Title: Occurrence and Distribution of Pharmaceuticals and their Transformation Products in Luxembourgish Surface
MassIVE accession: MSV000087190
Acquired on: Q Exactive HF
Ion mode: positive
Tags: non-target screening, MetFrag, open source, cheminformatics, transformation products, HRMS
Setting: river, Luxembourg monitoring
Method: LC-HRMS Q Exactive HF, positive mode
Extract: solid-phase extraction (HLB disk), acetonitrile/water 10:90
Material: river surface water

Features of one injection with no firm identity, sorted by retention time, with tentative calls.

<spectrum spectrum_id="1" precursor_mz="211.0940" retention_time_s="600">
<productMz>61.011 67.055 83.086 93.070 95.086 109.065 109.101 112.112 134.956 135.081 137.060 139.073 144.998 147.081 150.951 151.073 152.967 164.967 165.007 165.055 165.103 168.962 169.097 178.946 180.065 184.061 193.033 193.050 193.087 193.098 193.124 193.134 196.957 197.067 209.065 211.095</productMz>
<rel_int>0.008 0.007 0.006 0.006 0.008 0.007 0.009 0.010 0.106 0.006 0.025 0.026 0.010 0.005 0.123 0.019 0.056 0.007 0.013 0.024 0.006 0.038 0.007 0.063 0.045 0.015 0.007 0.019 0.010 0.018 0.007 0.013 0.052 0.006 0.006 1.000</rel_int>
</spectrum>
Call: Tentative composition C9H16NaO4+.

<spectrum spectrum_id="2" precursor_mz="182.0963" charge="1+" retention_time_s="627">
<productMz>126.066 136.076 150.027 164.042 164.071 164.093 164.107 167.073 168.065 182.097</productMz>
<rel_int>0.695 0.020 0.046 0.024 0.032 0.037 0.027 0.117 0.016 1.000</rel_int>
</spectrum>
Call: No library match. No formula scored well.

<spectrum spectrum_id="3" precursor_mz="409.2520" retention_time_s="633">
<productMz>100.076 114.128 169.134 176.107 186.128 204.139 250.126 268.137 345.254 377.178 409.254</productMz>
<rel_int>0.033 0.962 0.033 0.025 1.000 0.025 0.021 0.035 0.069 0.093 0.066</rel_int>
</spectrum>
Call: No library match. Ranked ion formulas (unconfirmed): C22H37N2O3S+ 0.84. The first would be C22H36N2O3S as [M+H]+. Small ions: 114.128 C7H16N+.

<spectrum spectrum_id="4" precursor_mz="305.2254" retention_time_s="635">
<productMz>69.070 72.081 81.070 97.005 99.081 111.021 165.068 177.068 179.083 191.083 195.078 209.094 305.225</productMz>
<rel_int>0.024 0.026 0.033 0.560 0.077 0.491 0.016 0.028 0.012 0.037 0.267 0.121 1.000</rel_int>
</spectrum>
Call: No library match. No formula scored well. Small ions: 99.081 C6H11O+, 81.070 C6H9+.

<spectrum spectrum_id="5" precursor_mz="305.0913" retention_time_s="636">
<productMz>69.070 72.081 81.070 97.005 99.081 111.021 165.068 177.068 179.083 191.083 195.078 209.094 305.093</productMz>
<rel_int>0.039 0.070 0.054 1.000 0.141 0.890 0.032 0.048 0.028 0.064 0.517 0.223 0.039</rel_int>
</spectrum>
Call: Tentative composition C9H23O7P2+. Confidence 0.89.

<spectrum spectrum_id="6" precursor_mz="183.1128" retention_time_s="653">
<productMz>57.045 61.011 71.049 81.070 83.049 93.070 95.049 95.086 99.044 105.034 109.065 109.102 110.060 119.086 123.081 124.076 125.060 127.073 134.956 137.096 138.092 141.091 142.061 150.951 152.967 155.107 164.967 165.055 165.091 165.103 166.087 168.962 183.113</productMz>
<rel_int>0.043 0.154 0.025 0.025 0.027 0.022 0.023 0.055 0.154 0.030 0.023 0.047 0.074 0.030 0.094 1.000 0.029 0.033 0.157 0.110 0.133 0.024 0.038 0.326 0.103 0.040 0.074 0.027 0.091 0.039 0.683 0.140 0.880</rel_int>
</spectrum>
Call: Ion C9H15N2O2+, likely [M+H]+ of C9H14N2O2; structure open. Confidence 0.78.

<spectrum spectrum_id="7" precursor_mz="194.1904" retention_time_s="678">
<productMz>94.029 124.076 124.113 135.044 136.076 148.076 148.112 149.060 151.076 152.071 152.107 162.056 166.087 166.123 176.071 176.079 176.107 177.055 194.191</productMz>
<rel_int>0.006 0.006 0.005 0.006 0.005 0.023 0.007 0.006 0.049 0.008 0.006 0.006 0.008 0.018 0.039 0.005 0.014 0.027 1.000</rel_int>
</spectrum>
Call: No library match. No formula scored well. Small ions: 124.113 C8H14N+.

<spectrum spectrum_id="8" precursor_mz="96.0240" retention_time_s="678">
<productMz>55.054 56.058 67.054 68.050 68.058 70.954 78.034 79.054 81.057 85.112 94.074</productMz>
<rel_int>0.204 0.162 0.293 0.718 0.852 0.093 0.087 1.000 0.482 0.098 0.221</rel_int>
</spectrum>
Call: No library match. No formula scored well.

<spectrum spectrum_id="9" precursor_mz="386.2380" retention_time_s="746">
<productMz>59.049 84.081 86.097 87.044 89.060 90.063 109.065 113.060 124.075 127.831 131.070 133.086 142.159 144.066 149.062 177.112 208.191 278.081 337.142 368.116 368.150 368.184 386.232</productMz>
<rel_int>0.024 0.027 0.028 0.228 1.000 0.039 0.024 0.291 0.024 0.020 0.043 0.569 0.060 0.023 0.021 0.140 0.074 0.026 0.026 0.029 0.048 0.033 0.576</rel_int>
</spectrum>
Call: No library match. Ranked ion formulas (unconfirmed): C16H36NO9+ 0.27. Small ions: 142.159 C9H20N+, 133.086 C6H13O3+, 113.060 C6H9O2+, 89.060 C4H9O2+, 87.044 C4H7O2+.

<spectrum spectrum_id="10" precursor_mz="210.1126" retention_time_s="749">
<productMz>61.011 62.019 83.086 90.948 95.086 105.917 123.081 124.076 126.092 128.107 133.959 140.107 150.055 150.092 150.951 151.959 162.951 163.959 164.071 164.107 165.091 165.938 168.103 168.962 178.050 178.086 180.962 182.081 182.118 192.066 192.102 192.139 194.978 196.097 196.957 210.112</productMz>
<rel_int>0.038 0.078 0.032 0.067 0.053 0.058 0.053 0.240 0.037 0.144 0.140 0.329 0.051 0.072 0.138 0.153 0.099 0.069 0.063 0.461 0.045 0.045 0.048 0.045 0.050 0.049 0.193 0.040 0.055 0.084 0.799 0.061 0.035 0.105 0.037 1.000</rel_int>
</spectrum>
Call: Ion C11H16NO3+, likely [M+H]+ of C11H15NO3; structure open. Confidence 0.80.

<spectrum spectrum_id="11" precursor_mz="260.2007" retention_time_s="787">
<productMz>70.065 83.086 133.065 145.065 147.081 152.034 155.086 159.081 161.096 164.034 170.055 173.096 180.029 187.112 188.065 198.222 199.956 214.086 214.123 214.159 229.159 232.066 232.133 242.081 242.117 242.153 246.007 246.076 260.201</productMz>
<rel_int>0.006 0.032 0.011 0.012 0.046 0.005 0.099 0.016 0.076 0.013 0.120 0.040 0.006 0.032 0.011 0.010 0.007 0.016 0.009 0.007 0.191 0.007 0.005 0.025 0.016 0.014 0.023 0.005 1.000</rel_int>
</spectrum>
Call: Tentative composition C17H26NO+. Confidence 0.86.

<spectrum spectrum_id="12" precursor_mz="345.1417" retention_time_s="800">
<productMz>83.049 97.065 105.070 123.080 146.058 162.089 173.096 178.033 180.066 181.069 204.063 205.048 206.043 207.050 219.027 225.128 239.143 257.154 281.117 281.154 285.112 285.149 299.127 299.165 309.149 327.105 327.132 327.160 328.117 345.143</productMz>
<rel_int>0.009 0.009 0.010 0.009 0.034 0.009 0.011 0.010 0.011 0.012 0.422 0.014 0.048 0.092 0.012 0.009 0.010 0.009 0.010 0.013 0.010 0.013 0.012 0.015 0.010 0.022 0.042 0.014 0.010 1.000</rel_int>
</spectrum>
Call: Tentative composition C16H22N2NaO5+. Confidence 0.83.

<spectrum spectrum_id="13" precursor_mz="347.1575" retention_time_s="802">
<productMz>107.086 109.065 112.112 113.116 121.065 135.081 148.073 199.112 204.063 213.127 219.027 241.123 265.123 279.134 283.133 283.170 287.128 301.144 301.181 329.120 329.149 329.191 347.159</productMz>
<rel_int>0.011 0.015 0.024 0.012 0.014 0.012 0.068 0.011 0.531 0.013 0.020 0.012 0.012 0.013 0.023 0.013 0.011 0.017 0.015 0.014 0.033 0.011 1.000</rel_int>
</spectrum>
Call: Tentative composition C16H24N2NaO5+. Confidence 0.59.

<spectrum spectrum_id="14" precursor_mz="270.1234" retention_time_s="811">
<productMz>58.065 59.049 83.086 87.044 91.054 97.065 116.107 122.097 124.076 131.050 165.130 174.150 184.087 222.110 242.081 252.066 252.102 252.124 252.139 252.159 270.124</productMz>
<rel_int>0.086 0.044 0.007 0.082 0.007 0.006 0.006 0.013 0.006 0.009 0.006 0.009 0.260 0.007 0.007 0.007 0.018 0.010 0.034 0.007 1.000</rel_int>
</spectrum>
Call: Ion C15H16N3O2+, likely [M+H]+ of C15H15N3O2; structure open. Confidence 0.70.

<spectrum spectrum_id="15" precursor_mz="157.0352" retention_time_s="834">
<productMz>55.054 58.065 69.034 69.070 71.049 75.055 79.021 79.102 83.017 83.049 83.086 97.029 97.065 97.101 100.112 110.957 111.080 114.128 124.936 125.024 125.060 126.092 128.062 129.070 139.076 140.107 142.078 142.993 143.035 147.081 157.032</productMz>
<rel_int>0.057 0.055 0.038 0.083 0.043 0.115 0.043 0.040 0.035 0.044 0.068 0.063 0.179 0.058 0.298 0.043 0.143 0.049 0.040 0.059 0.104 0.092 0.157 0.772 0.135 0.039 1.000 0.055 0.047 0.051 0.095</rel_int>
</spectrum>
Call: Tentative composition C4H13O2S2+. Another ion of the same compound would help confirm this.

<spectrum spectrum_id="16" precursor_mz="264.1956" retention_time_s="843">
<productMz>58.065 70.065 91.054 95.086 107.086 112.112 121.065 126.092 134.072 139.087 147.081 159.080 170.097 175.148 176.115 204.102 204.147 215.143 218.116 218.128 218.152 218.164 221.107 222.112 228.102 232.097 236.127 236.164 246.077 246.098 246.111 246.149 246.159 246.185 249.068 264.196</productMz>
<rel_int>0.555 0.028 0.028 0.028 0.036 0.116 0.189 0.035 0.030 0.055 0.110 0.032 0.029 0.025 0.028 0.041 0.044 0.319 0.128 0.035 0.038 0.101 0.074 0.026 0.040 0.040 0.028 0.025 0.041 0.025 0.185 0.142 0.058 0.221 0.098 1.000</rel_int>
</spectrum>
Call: Ion C16H26NO2+, likely [M+H]+ of C16H25NO2; structure open. Confidence 0.77.
